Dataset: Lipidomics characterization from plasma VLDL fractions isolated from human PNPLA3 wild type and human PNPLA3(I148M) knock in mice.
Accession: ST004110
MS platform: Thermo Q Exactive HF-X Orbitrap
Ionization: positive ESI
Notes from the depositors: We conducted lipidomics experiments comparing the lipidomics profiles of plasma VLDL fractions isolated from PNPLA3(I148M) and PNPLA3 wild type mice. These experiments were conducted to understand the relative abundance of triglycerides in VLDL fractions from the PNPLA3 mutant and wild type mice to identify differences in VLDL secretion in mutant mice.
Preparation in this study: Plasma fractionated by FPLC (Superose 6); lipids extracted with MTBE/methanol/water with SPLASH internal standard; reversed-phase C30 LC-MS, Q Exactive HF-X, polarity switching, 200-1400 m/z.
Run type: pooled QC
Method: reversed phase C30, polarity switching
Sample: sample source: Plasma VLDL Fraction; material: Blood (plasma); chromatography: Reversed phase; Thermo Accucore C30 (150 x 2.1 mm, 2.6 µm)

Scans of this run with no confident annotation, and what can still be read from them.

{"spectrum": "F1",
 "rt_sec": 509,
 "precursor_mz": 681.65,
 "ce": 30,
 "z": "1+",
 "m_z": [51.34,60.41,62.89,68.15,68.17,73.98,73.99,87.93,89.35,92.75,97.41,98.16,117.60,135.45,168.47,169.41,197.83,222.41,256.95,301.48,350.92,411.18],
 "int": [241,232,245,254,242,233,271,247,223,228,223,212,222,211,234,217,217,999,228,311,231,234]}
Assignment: The ion is C42H85N2O4+. A better scan would help confirm this.

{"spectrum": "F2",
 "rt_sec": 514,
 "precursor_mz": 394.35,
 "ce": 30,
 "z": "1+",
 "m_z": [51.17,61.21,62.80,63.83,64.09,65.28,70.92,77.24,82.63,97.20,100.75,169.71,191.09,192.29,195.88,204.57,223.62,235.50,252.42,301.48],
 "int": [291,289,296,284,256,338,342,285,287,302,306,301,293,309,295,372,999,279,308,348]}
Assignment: The ion is C21H48NO5+. A better scan would help confirm this.

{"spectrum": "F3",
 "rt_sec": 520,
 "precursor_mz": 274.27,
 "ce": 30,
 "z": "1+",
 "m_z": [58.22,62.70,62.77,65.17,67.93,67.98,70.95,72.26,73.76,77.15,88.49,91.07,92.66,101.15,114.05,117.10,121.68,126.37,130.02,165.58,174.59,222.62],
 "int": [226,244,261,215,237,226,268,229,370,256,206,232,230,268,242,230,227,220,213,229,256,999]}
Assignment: The ion is C16H36NO2+. A better scan would help confirm this.

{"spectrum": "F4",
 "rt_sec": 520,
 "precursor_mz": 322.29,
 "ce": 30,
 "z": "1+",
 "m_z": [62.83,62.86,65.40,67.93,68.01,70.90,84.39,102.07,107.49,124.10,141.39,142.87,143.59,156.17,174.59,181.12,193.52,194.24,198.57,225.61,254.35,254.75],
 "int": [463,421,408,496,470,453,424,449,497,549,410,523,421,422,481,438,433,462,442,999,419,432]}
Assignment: Likely siloxane background ion. A better scan would help confirm this.

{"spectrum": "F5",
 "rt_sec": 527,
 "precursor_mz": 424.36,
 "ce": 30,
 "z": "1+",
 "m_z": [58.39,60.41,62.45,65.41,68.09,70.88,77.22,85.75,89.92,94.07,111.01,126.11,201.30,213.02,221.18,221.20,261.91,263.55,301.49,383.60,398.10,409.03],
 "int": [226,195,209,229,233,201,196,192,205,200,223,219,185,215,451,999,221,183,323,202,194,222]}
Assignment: Ion formula probably C22H50NO6+. A better scan would help confirm this.

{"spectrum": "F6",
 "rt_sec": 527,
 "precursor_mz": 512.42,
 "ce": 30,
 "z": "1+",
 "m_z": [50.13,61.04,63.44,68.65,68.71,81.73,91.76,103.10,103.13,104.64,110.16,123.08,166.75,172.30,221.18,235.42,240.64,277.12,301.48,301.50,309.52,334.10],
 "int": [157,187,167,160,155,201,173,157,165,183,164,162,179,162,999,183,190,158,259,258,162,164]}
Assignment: The ion is C26H58NO8+. A better scan would help confirm this.

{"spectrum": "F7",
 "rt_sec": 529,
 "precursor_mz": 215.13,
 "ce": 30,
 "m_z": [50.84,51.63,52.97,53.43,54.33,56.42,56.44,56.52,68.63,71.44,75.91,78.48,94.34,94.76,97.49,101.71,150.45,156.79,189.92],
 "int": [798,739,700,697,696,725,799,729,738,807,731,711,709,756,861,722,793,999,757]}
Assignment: Ion formula probably C9H20NaO4+. A better scan would help confirm this. The spectrum may be mixed.

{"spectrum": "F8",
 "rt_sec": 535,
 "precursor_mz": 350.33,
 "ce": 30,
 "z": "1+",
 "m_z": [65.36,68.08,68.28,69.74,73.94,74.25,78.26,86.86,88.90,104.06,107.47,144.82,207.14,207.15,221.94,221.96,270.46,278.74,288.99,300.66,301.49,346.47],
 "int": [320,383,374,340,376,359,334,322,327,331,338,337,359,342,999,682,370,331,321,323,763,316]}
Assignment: The ion is C19H44NO4+. A better scan would help confirm this.

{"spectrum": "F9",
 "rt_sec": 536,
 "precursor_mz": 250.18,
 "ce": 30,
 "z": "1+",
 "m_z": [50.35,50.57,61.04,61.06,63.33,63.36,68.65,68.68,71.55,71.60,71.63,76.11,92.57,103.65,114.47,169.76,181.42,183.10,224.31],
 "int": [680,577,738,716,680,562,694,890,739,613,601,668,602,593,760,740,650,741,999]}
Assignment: The ion is C13H25NNaO2+. Another ion of the same compound would help confirm this.

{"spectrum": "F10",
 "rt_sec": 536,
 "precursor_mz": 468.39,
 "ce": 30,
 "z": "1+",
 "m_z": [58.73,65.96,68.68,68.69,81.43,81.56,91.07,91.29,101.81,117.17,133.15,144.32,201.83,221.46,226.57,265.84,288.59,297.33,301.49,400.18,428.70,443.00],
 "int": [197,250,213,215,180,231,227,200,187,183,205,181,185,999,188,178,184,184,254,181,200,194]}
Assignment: The ion is C24H54NO7+. A better scan would help confirm this.

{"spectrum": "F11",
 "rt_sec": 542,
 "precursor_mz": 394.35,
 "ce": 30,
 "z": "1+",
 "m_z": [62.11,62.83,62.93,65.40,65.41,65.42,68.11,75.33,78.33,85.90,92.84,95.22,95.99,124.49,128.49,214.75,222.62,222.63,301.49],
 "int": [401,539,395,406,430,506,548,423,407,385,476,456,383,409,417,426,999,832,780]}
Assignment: The ion is C21H48NO5+. A better scan would help confirm this.

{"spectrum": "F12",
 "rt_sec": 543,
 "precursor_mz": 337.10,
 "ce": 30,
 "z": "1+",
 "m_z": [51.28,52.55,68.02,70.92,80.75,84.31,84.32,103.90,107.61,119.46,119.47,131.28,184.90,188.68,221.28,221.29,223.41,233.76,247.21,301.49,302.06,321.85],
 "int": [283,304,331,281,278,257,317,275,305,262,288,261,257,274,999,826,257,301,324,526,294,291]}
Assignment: The ion is C18H18NaO5+. Another ion of the same compound would help confirm this.

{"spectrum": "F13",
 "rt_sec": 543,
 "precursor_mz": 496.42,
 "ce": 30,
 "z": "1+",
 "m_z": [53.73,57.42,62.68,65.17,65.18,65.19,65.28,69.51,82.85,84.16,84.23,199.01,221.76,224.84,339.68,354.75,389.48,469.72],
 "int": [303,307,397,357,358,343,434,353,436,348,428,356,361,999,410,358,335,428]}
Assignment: The ion is C26H58NO7+. A better scan would help confirm this.

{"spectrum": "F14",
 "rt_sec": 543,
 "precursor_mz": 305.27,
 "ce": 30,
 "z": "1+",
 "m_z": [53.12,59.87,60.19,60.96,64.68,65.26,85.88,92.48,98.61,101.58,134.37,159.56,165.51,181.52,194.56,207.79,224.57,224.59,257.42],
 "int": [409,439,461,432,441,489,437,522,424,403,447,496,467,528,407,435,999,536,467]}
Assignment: The ion is C17H37O4+. A better scan would help confirm this.

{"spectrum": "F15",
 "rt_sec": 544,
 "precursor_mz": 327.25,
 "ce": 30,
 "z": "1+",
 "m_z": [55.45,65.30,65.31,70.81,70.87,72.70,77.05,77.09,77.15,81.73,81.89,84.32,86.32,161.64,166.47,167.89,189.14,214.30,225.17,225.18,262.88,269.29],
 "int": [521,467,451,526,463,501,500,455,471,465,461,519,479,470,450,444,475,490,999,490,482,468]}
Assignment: The ion is C17H36NaO4+. Another ion of the same compound would help confirm this.

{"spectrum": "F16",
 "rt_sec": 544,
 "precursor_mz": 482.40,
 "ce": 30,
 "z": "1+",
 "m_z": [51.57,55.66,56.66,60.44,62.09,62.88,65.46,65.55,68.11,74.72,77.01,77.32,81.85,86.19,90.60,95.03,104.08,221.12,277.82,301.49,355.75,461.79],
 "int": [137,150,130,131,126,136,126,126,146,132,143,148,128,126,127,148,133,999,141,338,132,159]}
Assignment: The ion is C25H56NO7+. A better scan would help confirm this.

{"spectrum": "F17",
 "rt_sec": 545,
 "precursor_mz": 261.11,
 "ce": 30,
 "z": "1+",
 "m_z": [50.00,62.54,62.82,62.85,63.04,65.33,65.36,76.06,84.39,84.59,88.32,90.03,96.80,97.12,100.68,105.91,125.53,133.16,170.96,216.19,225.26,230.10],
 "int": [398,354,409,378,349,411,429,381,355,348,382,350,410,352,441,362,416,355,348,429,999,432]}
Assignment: The ion is C13H18NaO4+. Another ion of the same compound would help confirm this.

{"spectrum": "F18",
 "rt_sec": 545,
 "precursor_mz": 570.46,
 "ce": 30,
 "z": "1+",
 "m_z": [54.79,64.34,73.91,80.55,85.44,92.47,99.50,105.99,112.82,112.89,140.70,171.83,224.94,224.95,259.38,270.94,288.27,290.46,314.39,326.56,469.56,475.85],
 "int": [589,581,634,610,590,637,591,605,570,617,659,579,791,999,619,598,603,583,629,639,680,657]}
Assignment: The ion is C29H64NO9+. A better scan would help confirm this.

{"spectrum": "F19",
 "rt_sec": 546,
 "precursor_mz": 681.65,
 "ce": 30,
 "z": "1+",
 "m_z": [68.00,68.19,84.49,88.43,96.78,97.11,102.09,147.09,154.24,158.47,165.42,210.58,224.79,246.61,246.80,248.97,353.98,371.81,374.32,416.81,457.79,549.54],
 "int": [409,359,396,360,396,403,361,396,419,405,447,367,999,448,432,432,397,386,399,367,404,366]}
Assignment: The ion is C42H85N2O4+. A better scan would help confirm this.

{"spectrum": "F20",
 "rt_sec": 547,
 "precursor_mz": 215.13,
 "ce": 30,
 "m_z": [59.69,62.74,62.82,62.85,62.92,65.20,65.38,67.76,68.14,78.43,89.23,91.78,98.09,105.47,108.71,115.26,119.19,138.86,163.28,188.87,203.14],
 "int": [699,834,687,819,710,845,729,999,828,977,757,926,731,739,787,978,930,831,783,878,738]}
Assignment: Ion formula probably C9H20NaO4+. A better scan would help confirm this. The spectrum may be mixed.

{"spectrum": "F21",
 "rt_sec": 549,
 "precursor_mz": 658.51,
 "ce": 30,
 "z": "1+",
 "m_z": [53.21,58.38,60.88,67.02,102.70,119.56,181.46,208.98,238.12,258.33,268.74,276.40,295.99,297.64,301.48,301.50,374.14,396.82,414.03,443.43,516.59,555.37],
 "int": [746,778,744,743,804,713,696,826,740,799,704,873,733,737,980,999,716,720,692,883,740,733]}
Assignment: Ion formula probably C33H72NO11+. A better scan would help confirm this.

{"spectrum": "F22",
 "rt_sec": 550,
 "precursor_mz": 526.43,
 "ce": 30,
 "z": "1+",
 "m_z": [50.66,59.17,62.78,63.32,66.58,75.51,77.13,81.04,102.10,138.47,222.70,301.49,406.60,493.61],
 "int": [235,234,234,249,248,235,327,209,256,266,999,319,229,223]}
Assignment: The ion is C27H60NO8+. A better scan would help confirm this.
